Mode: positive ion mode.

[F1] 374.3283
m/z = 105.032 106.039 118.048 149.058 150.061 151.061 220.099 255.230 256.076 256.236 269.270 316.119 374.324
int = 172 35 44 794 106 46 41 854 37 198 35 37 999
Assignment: Ion formula probably C21H44NO4+. This scan alone may not settle the call. It comes off at 5.4 min.

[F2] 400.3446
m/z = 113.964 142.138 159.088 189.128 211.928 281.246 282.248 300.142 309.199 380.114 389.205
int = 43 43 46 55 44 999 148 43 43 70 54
ann = - - - [C13H17O+] - [C18H33O2+] - - - - -
Assignment: Ion formula probably C23H46NO4+. This scan alone may not settle the call. It comes off at 5.5 min.
Candidates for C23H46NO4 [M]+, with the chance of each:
  0.22 2-[(3S)-3-acetyloxyhexadecanoyl]oxyethyl-trimethylazanium, CCCCCCCCCCCCCC(CC(=O)OCC[N+](C)(C)C)OC(C)=O
  0.78 other

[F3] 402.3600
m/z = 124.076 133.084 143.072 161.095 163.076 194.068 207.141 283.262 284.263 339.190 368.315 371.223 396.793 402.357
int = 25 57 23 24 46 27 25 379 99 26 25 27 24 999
ann = [C7H10NO+] - - [C11H13O+] - - - [C18H35O2+] - - [C22H42NO3+ (loss of CH6O)] - - [precursor]
Assignment: Tentatively 2-hexadecanoyloxyethyl-bis(2-hydroxyethyl)-methylazanium, CCCCCCCCCCCCCCCC(=O)OCC[N+](C)(CCO)CCO or a related isomer (C23H48NO4, [M]+). This scan alone may not settle the call. It comes off at 5.9 min.
Candidates, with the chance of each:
  0.64 2-hexadecanoyloxyethyl-bis(2-hydroxyethyl)-methylazanium, CCCCCCCCCCCCCCCC(=O)OCC[N+](C)(CCO)CCO as [M]+
  0.03 2-[2-[2-(methylamino)ethoxy]ethoxy]ethyl hexadecanoate, CCCCCCCCCCCCCCCC(=O)OCCOCCOCCNC as [M+H]+
  0.33 other

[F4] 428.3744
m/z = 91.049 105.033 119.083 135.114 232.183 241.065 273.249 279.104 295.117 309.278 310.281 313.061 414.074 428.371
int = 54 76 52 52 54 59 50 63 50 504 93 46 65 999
ann = - [C7H5O+] - [C10H15+] - - - - - [C20H37O2+] - - - [precursor]
Assignment: Ion formula probably C25H50NO4+. It comes off at 6.1 min.

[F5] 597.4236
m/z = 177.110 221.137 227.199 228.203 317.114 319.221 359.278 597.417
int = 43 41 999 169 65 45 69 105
ann = [C8H17O4+] [C10H21O5+] [C14H27O2+] - - - [C20H39O5+] [precursor]
Assignment: Tentatively CCCCCCCCCCCC(=O)OCCOCCOCCOCCOCCOCCOCCOCCOCCO or a related isomer (C30H60O11, [M+H]+). Likely class: Fatty Acyls. It comes off at 6.3 min.
Candidates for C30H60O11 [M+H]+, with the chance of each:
  0.66 CCCCCCCCCCCC(=O)OCCOCCOCCOCCOCCOCCOCCOCCOCCO
  0.34 other

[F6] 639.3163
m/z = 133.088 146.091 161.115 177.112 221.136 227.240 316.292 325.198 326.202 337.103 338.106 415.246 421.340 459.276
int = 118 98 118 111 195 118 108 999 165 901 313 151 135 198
ann = - [C5H12N3O2+] - - - - [C17H38N3O2+] - - - - - - -
Assignment: Ion formula probably C29H47N6O8S+. This spectrum alone may not be enough to confirm it. It comes off at 6.7 min.

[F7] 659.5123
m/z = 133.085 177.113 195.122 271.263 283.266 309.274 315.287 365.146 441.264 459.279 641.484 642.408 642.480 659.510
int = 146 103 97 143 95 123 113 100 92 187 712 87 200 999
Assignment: Ion formula C33H72NO11+; adduct and structure open. Likely class: Organooxygen compounds. The selected precursor is its M+1 isotope peak. It comes off at 6.8 min.

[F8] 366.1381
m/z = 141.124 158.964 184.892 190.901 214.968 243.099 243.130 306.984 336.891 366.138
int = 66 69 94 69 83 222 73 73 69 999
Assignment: Ion formula probably C20H22NaO5+. The selected precursor is its M+1 isotope peak. It comes off at 9.0 min.

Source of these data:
Sample origin: Homo sapiens
MS platform: maXis
Preparation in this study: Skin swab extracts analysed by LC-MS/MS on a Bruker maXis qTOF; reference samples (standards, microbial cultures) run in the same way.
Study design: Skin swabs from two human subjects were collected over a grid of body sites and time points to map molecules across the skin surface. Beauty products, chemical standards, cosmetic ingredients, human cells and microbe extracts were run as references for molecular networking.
Run details: material: skin swab
Title: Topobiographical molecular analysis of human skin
